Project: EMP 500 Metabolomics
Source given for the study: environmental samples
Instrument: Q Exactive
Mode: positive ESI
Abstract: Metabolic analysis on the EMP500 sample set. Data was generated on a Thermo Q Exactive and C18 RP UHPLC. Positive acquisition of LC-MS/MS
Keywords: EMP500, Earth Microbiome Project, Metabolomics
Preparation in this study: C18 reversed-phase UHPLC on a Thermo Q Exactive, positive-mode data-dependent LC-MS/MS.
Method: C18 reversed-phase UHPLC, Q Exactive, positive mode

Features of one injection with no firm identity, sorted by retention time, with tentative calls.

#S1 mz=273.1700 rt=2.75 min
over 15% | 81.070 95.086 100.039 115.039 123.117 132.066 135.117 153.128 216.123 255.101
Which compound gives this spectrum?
Best ion formula, uncertain: C14H25O5+. This scan alone may not settle the call. (p = 0.84).
Peak assignments: 81.070 = C6H9+; 95.086 = C7H11+; 115.039 = C5H7O3+; 123.117 = C9H15+; 135.117 = C10H15+; 153.128 = C10H17O+

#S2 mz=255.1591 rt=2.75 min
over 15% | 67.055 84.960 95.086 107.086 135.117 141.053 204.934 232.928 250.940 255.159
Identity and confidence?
Ion C14H23O4+, likely [M+H]+ of C14H22O4; structure open. This scan alone may not settle the call. (p = 0.81).
Peak assignments: 67.055 = C5H7+; 95.086 = C7H11+; 107.086 = C8H11+; 135.117 = C10H15+; 255.159 = C14H23O4+ (precursor)

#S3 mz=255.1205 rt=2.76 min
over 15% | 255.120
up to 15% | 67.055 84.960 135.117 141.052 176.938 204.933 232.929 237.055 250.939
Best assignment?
Best ion formula, uncertain: C11H20NaO5+. Another ion of the same compound would help confirm this.
